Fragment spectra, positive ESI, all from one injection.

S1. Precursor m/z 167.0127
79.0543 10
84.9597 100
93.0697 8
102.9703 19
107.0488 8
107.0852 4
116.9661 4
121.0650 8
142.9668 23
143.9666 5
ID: Likely inorganic or metal-containing ion. This scan alone may not settle the call. Confidence 0.78. Retention 1.0 min.

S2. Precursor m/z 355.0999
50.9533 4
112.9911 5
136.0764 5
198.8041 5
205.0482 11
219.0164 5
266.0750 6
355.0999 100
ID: Ion formula probably C14H20NaO9+. Retention 0.5 min.

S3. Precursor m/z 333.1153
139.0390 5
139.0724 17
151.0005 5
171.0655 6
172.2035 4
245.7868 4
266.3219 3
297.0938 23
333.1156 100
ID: Ion formula probably C12H22NaO9+. Confidence 0.65. Retention 0.6 min.
Fragment ions: 139.0390 C7H7O3+; 139.0724 C6H12NaO2+; 171.0655 C8H11O4+; 333.1156 C12H22NaO9+ (precursor)

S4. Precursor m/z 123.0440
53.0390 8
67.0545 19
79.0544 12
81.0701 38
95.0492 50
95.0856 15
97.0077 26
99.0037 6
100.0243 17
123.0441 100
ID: Ion formula C7H7O2+; adduct and structure open. Retention 1.8 min.

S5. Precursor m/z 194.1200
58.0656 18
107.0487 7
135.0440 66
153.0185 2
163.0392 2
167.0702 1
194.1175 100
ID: C11H16NO2+; most likely C11H15NO2 as [M+H]+. No structure assigned. Confidence 0.86. Retention 0.6 min.
Chance of each structure for C11H15NO2 [M+H]+: Butyl 4-aminobenzoate, CCCCOC(=O)c1ccc(N)cc1: 20%; pentyl pyridine-4-carboxylate, CCCCCOC(=O)c1ccncc1: 4%; not listed: 76%
Fragment ions: 58.0656 C3H8N+; 107.0487 C7H7O+ (C4H9NO lost); 135.0440 C8H7O2+ (C3H9N lost); 194.1175 C11H16NO2+ (precursor)

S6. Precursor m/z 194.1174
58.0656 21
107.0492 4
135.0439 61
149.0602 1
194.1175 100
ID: C11H16NO2+; most likely C11H16NO2 as [M]+. No structure assigned. Confidence 0.88. Retention 1.1 min.
Chance of each structure for C11H16NO2 [M]+: (4-carboxyphenyl)methyl-trimethylazanium, C[N+](C)(C)Cc1ccc(C(=O)O)cc1: 50%; (3-carboxyphenyl)methyl-trimethylazanium, C[N+](C)(C)Cc1cccc(C(=O)O)c1: 6%; not listed: 44%
Fragment ions: 58.0656 C3H8N+; 107.0492 C7H7O+ (C4H9NO lost); 135.0439 C8H7O2+ (C3H9N lost); 194.1175 C11H16NO2+ (precursor)

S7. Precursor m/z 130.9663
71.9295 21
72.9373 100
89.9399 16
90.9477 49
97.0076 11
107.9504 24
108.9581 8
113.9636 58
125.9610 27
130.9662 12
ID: Likely inorganic or metal-containing ion. Confidence 0.80. Retention 0.7 min.

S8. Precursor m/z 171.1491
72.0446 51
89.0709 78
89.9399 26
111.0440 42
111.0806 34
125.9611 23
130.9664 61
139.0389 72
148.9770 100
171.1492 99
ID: Ion formula C9H19N2O+; adduct and structure open. Some main peaks are unassigned, so the spectrum may be mixed. Retention 0.7 min.

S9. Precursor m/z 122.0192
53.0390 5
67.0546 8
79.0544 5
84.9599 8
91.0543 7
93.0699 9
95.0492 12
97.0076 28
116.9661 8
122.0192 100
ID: Formula: undetermined. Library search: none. Retention 0.8 min.

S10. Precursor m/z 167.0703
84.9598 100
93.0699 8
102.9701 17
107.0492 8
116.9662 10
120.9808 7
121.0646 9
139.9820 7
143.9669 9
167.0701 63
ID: C9H11O3+; most likely C9H10O3 as [M+H]+. No structure assigned. Some main peaks are unassigned, so the spectrum may be mixed. Retention 1.0 min.

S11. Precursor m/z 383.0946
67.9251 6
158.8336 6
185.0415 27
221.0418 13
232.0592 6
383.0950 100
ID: C15H20NaO10+; most likely C15H20O10 as [M+Na]+. No structure assigned. Confidence 0.73. Retention 0.8 min.
Chance of each structure for C15H20O10 [M+Na]+: Benzoic acid + 1O, 2MeO, O-Hex, COc1cc(C(=O)OC2OC(CO)C(O)C(O)C2O)cc(OC)c1O: 24%; Glucosyringic acid, COc1cc(C(=O)O)cc(OC)c1OC1OC(CO)C(O)C(O)C1O: 8%; COc1cc(C(=O)O)cc(CO)c1OC1OC(CO)C(O)C(O)C1O: 8%; COc1cc(C(=O)OC2OC(CO)C(O)C(O)C2O)cc(O)c1OC: 7%; not listed: 53%
Fragment ions: 185.0415 C6H10NaO5+; 221.0418 C9H10NaO5+; 383.0950 C15H20NaO10+ (precursor)

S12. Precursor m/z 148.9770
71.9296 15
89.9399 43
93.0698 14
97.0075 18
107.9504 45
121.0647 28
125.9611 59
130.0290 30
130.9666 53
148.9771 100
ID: Likely inorganic or metal-containing ion. Confidence 0.80. Retention 1.3 min.

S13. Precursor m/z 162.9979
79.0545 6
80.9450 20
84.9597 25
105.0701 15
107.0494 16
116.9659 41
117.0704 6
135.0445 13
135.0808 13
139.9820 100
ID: Likely inorganic or metal-containing ion. Confidence 0.80. Retention 0.7 min.

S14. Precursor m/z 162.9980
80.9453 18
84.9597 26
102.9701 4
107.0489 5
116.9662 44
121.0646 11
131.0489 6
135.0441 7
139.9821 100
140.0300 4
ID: Likely inorganic or metal-containing ion. Confidence 0.80. Retention 1.2 min.

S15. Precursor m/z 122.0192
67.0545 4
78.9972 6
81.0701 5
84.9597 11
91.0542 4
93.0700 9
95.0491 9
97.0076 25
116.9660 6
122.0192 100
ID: Formula: undetermined. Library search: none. Retention 1.4 min.

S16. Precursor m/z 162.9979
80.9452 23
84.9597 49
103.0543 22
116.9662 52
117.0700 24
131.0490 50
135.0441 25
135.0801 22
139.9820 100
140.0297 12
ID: Likely inorganic or metal-containing ion. Confidence 0.80. Retention 1.7 min.

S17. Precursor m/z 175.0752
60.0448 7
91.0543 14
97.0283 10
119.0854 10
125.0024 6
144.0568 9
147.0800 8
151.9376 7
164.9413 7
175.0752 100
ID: C11H11O2+; most likely C11H10O2 as [M+H]+. No structure assigned. Confidence 0.77. Retention 1.6 min.
Fragment ions: 91.0543 C7H7+ (C4H4O2 lost); 97.0283 C5H5O2+ (C6H6 lost); 119.0854 C9H11+ (C2O2 lost); 144.0568 C10H8O+•; 147.0800 C10H11O+ (CO lost); 175.0752 C11H11O2+ (precursor)

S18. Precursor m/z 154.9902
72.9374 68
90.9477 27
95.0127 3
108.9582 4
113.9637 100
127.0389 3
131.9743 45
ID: Likely inorganic or metal-containing ion. Confidence 0.80. Retention 1.4 min.

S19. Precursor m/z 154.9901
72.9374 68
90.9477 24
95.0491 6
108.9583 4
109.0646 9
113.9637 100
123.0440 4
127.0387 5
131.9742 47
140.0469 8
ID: Likely inorganic or metal-containing ion. Confidence 0.80. Retention 0.9 min.

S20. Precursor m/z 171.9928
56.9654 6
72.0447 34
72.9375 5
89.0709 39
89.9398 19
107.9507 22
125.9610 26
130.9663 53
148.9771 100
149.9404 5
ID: Likely inorganic or metal-containing ion. Confidence 0.80. Retention 0.9 min.

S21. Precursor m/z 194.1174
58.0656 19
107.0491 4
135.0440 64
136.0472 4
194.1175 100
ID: C11H16NO2+; most likely C11H16NO2 as [M]+. No structure assigned. Confidence 0.88. Retention 1.6 min.
Chance of each structure for C11H16NO2 [M]+: (4-carboxyphenyl)methyl-trimethylazanium, C[N+](C)(C)Cc1ccc(C(=O)O)cc1: 50%; (3-carboxyphenyl)methyl-trimethylazanium, C[N+](C)(C)Cc1cccc(C(=O)O)c1: 6%; not listed: 44%
Fragment ions: 58.0656 C3H8N+; 107.0491 C7H7O+ (C4H9NO lost); 135.0440 C8H7O2+ (C3H9N lost); 194.1175 C11H16NO2+ (precursor)

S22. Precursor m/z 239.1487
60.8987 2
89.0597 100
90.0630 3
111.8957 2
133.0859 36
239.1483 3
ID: [M+H]+ of C10H22O6, probably pentaethylene glycol, OCCOCCOCCOCCOCCO. Confidence 0.83. Retention 0.8 min.
Chance of each structure for C10H22O6 [M+H]+: pentaethylene glycol, OCCOCCOCCOCCOCCO: 83%; not listed: 17%
Fragment ions: 89.0597 C4H9O2+ (*CCOCCO); 133.0859 C6H13O3+ (*CCOCCOCCO); 239.1483 C10H23O6+ (precursor)

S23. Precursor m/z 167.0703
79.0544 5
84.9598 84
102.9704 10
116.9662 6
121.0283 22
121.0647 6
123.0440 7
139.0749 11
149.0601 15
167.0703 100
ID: C9H11O3+; most likely C9H10O3 as [M+H]+. No structure assigned. Retention 1.5 min.

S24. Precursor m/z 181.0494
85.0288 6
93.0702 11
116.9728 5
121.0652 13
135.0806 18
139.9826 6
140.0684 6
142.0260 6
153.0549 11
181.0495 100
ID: C9H9O4+; most likely C9H8O4 as [M+H]+. No structure assigned. Confidence 0.73. Retention 1.2 min.
Fragment ions: 85.0288 C4H5O2+ (C5H4O2 lost); 93.0702 C7H9+ (C2O4 lost); 142.0260 C6H6O4+•; 153.0549 C8H9O3+ (CO lost); 181.0495 C9H9O4+ (precursor)

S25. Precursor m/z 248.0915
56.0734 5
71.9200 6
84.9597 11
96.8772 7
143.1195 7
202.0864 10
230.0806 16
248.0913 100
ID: Ion formula probably C13H14NO4+. Retention 1.2 min.

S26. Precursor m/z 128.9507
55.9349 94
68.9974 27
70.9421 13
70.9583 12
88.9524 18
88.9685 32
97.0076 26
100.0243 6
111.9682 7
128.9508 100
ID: Likely inorganic or metal-containing ion. Confidence 0.80. Retention 1.4 min.

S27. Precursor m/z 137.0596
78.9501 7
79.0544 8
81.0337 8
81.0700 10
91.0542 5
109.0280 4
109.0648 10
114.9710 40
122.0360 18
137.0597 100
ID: Ion formula C8H9O2+; adduct and structure open. Confidence 1.00. Retention 1.6 min.
Fragment ions: 79.0544 C6H7+ (C2H2O2 lost); 81.0337 C5H5O+ (C3H4O lost); 81.0700 C6H9+ (C2O2 lost); 91.0542 C7H7+ (CH2O2 lost); 109.0280 C6H5O2+ (C2H4 lost); 109.0648 C7H9O+ (CO lost); 122.0360 C7H6O2+•; 137.0597 C8H9O2+ (precursor)

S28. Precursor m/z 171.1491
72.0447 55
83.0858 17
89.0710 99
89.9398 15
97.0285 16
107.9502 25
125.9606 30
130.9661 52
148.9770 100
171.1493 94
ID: Ion formula probably C9H19N2O+. Retention 1.2 min.

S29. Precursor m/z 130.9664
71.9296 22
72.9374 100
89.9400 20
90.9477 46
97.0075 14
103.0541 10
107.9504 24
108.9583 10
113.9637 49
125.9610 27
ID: Likely inorganic or metal-containing ion. Confidence 0.80. Retention 1.2 min.

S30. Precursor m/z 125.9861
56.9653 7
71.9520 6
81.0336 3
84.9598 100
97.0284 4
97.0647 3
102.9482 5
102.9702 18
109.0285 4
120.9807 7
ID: Reads as calcium adduct ion (CaC3H4NO2+). Confidence 0.65. Retention 0.7 min.

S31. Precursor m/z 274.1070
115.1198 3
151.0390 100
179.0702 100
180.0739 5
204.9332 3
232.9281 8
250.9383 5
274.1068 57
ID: Formula candidates: C15H16NO4+ (score 0.82, explains 65%). If right, neutral C15H15NO4, [M+H]+. Under C15H16NO4+: fragment formulas: 179.0702 C10H11O3+, 151.0390 C8H7O3+. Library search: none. Retention 1.6 min.

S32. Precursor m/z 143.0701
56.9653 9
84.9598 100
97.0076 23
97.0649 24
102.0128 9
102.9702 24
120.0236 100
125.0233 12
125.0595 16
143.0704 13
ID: Ion formula C7H11O3+; adduct and structure open. This scan alone may not settle the call. Some main peaks are unassigned, so the spectrum may be mixed. Retention 0.6 min.

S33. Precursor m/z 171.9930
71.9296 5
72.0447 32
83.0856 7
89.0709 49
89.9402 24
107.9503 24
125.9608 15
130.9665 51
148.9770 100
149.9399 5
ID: Likely inorganic or metal-containing ion. Confidence 0.80. Retention 1.6 min.

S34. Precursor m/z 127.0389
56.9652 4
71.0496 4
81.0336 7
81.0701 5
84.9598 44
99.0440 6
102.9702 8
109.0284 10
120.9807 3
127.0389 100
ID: Ion formula C6H7O3+; adduct and structure open. Retention 0.9 min.

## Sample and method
Source given for the study: C57BL/6N
MS platform: Q Exactive
Study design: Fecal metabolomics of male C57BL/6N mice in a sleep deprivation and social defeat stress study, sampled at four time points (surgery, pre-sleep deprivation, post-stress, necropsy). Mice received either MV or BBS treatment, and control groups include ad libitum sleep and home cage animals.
Sample: latitude and longitude as deposited: 42.06 N, 87.67 W; method: C18 reverse phase, positive mode, Q Exactive; extract: methanol-water (1:1); material: rodent bedding; time: surgery
Data set: ONR Primary - Stool
Repository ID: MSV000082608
